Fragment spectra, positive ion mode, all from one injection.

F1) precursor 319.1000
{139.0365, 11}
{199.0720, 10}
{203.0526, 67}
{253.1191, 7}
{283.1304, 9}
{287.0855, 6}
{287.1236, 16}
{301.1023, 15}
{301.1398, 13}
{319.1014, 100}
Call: Ion C11H20NaO9+, likely [M+Na]+ of C11H20O9; structure open. This scan alone may not settle the call. Estimated probability 0.90. RT 36 s.
Peak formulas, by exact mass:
- 139.0365: C5H8NaO3+
- 203.0526: C6H12NaO6+
- 319.1014: C11H20NaO9+ precursor

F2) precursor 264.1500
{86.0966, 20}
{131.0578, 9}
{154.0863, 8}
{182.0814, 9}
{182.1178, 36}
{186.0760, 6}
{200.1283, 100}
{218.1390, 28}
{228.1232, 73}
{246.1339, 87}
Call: Fragments with one fitting formula: 86.0966 C5H12N+. No confident formula. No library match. RT 47 s.

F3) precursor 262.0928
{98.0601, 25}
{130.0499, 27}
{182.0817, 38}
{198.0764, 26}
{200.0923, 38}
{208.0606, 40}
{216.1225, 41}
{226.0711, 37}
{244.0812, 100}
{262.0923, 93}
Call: Ion C10H16NO7+, likely [M+H]+ of C10H15NO7; structure open. Estimated probability 0.71. RT 54 s.
Peak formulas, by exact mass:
- 98.0601: C5H8NO+
- 130.0499: C5H8NO3+
- 182.0817: C9H12NO3+ (CH4O4 lost)
- 198.0764: C9H12NO4+ (CH2O2 + H2O lost)
- 200.0923: C9H14NO4+ (CH2O3 lost)
- 208.0606: C10H10NO4+ (3 H2O lost)
- 226.0711: C10H12NO5+ (2 H2O lost)
- 244.0812: C10H14NO6+ (H2O lost)
- 262.0923: C10H16NO7+ precursor

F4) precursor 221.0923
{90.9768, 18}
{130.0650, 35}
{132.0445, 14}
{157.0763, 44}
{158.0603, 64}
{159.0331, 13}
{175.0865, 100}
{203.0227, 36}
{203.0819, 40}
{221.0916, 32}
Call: [M+H]+ of C11H12N2O3; best candidate, uncertain: Oxindolylalanine, NC(CC1C(=O)Nc2ccccc21)C(=O)O. Estimated probability 0.60. RT 59 s.
Ranked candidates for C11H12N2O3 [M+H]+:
- Oxindolylalanine, NC(CC1C(=O)Nc2ccccc21)C(=O)O 60%
- O=C(O)C1CC2c3ccccc3NOC2N1 4%
- 2-(3-amino-2-oxo-3,4-dihydro-1H-quinolin-4-yl)acetic acid, NC1C(=O)Nc2ccccc2C1CC(=O)O 4%
- O=C(O)C1CC2(O)c3ccccc3NC2N1 3%
- other 29%
Peak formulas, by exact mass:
- 130.0650: C9H8N+ (C2H5NO3 lost)
- 132.0445: C8H6NO+ (C3H7NO2 lost)
- 157.0763: C10H9N2+ (CH2O2 + H2O lost)
- 158.0603: C10H8NO+ (CH5NO2 lost)
- 175.0865: C10H11N2O+ (CH2O2 lost)
- 203.0819: C11H11N2O2+ (H2O lost)
- 221.0916: C11H13N2O3+ precursor

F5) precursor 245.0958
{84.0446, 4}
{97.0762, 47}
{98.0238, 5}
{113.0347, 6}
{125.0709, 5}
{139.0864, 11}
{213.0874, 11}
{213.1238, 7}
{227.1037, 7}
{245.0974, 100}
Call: Ranked ion formulas (unconfirmed): C10H17N2O3S+ (score 0.55, explains 73%). If right, neutral C10H16N2O3S, [M+H]+. Under C10H17N2O3S+: main product ions: 213.1238 C10H17N2O3+, 139.0864 C7H11N2O+, 125.0709 C6H9N2O+, 113.0347 C4H5N2O2+, 98.0238 C4H4NO2+, 97.0762 C5H9N2+, 84.0446 C4H6NO+. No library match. RT 63 s.

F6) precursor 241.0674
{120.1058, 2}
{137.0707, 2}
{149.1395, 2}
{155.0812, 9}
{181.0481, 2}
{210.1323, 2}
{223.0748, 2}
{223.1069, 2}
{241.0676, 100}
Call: Best ion formula, uncertain: C9H14NaO6+. This scan alone may not settle the call. RT 90 s.

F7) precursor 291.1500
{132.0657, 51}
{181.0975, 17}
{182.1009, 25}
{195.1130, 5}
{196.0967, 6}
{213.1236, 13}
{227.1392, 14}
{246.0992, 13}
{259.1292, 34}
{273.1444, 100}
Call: Fragments with one fitting formula: 132.0657 C5H10NO3+. No confident formula. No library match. RT 157 s.

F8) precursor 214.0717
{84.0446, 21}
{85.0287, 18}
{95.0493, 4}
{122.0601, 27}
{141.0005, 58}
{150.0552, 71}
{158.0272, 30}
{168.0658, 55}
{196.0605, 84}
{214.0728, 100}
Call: Precursor loses H2O to 196.0605, CH2O2 to 168.0658, CH2O2 + H2O to 150.0552, C5H7NO3 to 85.0287. Fragments with one fitting formula: 168.0658 C8H10NO3+, 122.0601 C7H8NO+, 95.0493 C6H7O+, 85.0287 C4H5O2+, 84.0446 C4H6NO+. No confident formula. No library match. RT 183 s.

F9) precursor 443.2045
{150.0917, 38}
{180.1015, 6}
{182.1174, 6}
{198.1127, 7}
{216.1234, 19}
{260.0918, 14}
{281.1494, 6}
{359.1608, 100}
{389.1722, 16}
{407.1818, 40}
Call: Best ion formula, uncertain: C20H31N2O9+. Estimated probability 0.53. RT 218 s.
Peak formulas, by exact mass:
- 150.0917: C9H12NO+
- 180.1015: C10H14NO2+
- 182.1174: C10H16NO2+
- 198.1127: C10H16NO3+
- 216.1234: C10H18NO4+
- 281.1494: C14H21N2O4+
- 359.1608: C19H23N2O5+ (CH8O4 lost)
- 389.1722: C20H25N2O6+ (3 H2O lost)
- 407.1818: C20H27N2O7+ (2 H2O lost)

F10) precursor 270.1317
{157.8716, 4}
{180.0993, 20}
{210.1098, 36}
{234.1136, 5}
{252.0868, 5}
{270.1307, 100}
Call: Best ion formula, uncertain: C11H21NNaO5+. This ion alone may not settle the call. Estimated probability 0.61. RT 223 s.
Peak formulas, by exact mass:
- 180.0993: C8H15NNaO2+ (C3H6O3 lost)
- 210.1098: C9H17NNaO3+ (C2H4O2 lost)
- 270.1307: C11H21NNaO5+ precursor

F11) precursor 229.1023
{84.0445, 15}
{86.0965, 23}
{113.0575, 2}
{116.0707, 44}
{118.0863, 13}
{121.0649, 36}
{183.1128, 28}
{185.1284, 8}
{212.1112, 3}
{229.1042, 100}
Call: Fragments with one fitting formula: 121.0649 C8H9O+, 118.0863 C5H12NO2+, 116.0707 C5H10NO2+, 86.0965 C5H12N+, 84.0445 C4H6NO+. No confident formula. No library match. RT 225 s.

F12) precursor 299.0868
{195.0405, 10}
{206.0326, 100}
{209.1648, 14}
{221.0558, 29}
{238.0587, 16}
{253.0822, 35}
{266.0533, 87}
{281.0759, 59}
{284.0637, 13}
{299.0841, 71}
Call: Precursor loses H2O to 281.0759, CH2O2 to 253.0822. Ranked ion formulas (unconfirmed): C12H15N2O7+ (score 0.85, explains 83%). If right, neutral C12H14N2O7, [M+H]+. Under C12H15N2O7+: fragment formulas: 281.0759 C12H13N2O6+, 253.0822 C11H13N2O5+, 221.0558 C10H9N2O4+, 195.0405 C8H7N2O4+. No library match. RT 236 s.

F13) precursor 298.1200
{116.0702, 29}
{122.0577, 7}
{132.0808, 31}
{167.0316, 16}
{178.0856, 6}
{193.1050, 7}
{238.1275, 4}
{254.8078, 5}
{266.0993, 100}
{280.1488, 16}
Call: Fragments with one fitting formula: 132.0808 C9H10N+, 116.0702 C5H10NO2+. No confident formula. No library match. RT 252 s.

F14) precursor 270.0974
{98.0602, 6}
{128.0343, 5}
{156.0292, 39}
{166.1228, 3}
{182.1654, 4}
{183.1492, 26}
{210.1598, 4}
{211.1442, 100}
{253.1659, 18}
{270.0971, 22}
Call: Best ion formula, uncertain: C12H16NO6+. This ion alone may not settle the call. RT 253 s.

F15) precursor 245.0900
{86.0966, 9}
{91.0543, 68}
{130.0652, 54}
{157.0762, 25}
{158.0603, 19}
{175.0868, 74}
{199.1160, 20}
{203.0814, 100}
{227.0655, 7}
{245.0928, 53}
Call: Fragments with one fitting formula: 130.0652 C9H8N+, 91.0543 C7H7+, 86.0966 C5H12N+. Ranked ion formulas (unconfirmed): C11H14N2NaO3+ (score 0.10, explains 83%). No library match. RT 261 s.

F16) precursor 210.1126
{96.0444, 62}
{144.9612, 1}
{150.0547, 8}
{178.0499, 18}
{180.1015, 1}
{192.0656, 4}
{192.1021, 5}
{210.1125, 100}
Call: Ion C11H16NO3+, likely [M+H]+ of C11H15NO3; structure open. Estimated probability 0.73. RT 273 s.
Ranked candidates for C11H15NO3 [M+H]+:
- CCC(C)C(C(=O)O)n1ccccc1=O (in silico) 5%
- 4-methyl-2-(2-oxo-1-pyridinyl)pentanoic acid, CC(C)CC(C(=O)O)n1ccccc1=O 5%
- other 90%
Peak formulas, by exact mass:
- 96.0444: C5H6NO+
- 150.0547: C8H8NO2+ (C3H8O lost)
- 192.1021: C11H14NO2+ (H2O lost)
- 210.1125: C11H16NO3+ precursor

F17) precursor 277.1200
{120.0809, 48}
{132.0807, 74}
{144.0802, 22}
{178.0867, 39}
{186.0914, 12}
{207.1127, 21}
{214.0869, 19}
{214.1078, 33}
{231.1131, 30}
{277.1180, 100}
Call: Ion C14H17N2O4+, likely [M+H]+ of C14H16N2O4; structure open. Estimated probability 0.75. RT 278 s.
Peak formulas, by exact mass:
- 120.0809: C8H10N+
- 132.0807: C9H10N+
- 144.0802: C10H10N+
- 178.0867: C10H12NO2+ (C4H5NO2 lost)
- 186.0914: C12H12NO+ (C2H5NO3 lost)
- 207.1127: C11H15N2O2+ (C3H2O2 lost)
- 214.0869: C13H12NO2+ (CH5NO2 lost)
- 231.1131: C13H15N2O2+ (CH2O2 lost)
- 277.1180: C14H17N2O4+ precursor

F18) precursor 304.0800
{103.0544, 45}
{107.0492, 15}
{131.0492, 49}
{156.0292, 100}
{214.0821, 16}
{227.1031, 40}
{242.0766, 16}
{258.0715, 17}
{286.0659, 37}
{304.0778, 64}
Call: Best ion formula, uncertain: C13H15NNaO6+. This ion alone may not settle the call. Estimated probability 0.52. RT 293 s.
Peak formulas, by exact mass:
- 103.0544: C8H7+
- 107.0492: C7H7O+
- 131.0492: C9H7O+
- 156.0292: C6H6NO4+
- 304.0778: C13H15NNaO6+ precursor

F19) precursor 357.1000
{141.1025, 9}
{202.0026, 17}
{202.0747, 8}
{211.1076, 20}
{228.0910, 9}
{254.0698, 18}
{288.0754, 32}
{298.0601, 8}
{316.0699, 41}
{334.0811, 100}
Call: Fragments with one fitting formula: 141.1025 C7H13N2O+. No confident formula. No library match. RT 293 s.

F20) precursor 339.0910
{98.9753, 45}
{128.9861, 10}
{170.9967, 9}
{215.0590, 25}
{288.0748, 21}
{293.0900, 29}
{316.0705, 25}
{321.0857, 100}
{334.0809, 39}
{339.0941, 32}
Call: No confident formula. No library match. RT 298 s.

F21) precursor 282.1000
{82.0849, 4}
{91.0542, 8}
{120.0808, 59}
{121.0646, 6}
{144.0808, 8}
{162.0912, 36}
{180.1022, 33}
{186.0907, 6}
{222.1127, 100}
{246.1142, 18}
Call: Ranked ion formulas (unconfirmed): C12H17N3O3P+ (score 0.75, explains 86%). If right, neutral C12H16N3O3P, [M+H]+. Under C12H17N3O3P+: fragment formulas: 144.0808 C10H10N+, 120.0808 C8H10N+, 91.0542 C7H7+. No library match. RT 302 s.

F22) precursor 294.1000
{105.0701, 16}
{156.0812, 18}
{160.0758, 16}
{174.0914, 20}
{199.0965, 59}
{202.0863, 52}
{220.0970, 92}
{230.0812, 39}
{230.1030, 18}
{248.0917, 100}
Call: Fragments with one fitting formula: 156.0812 C11H10N+, 105.0701 C8H9+. No confident formula. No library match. RT 305 s.

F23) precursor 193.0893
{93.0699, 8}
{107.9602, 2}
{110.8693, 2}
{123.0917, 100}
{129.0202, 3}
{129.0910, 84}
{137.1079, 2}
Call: Fragments with one fitting formula: 129.0910 C7H13O2+. No confident formula. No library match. RT 308 s.

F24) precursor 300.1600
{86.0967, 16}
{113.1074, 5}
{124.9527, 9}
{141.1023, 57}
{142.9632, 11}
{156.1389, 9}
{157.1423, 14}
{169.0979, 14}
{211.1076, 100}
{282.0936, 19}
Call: Fragments with one fitting formula: 141.1023 C7H13N2O+, 113.1074 C6H13N2+, 86.0967 C5H12N+. No confident formula. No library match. RT 324 s.

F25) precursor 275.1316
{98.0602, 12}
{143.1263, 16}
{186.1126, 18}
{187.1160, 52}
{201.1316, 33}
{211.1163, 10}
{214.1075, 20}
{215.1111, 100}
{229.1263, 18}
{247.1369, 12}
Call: Best ion formula, uncertain: C12H20NO6+. What was isolated is the M+1 isotope of that ion. RT 328 s.

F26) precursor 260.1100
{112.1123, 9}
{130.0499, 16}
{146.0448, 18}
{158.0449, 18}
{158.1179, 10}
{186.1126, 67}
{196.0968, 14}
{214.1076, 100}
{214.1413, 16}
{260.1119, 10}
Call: Best ion formula, uncertain: C11H18NO6+. Estimated probability 0.80. RT 337 s.
Peak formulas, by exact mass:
- 112.1123: C7H14N+
- 130.0499: C5H8NO3+
- 146.0448: C5H8NO4+
- 158.0449: C6H8NO4+
- 158.1179: C8H16NO2+
- 186.1126: C9H16NO3+ (C2H2O3 lost)
- 196.0968: C10H14NO3+ (CH2O2 + H2O lost)
- 214.1076: C10H16NO4+ (CH2O2 lost)
- 260.1119: C11H18NO6+ precursor

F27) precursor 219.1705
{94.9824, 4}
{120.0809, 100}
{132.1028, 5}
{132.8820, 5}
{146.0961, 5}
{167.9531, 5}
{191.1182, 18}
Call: Best ion formula, uncertain: C10H23N2O3+. This ion alone may not settle the call. Estimated probability 0.76. RT 343 s.
Peak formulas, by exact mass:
- 120.0809: C8H10N+ (C2H13NO3 lost)
- 132.1028: C6H14NO2+ (C4H9NO lost)

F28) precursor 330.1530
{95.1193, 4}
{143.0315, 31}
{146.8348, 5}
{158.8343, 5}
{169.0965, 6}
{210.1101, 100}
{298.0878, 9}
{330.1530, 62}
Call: Best ion formula, uncertain: C13H25NNaO7+. Estimated probability 0.68. RT 348 s.
Peak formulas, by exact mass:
- 143.0315: C4H8NaO4+
- 210.1101: C9H17NNaO3+
- 330.1530: C13H25NNaO7+ precursor

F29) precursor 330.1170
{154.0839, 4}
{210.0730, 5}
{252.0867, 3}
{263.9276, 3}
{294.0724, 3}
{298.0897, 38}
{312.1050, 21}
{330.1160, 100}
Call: Precursor loses CH4O to 298.0897. Ranked ion formulas (unconfirmed): C12H21NNaO8+ (score 0.68, explains 92%). If right, neutral C12H21NO8, [M+Na]+. Under C12H21NNaO8+: peaks explained: 312.1050 C12H19NNaO7+, 298.0897 C11H17NNaO7+, 252.0867 C12H14NO5+, 210.0730 C8H13NNaO4+, 154.0839 C6H13NNaO2+. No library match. RT 359 s.

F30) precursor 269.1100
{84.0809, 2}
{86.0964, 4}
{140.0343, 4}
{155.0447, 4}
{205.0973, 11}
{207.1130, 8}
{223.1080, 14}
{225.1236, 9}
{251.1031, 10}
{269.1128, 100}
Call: Fragments with one fitting formula: 86.0964 C5H12N+, 84.0809 C5H10N+. No confident formula. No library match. RT 359 s.

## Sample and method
Source: Fusarium culmorum and Serratia plymuthica
Acquired on: Q-Exactive
Preparation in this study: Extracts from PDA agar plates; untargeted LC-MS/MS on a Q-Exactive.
Treatment: co-culture interaction zone
Medium: PDA agar
Study: Fusarium - Serratia Interaction
Keywords: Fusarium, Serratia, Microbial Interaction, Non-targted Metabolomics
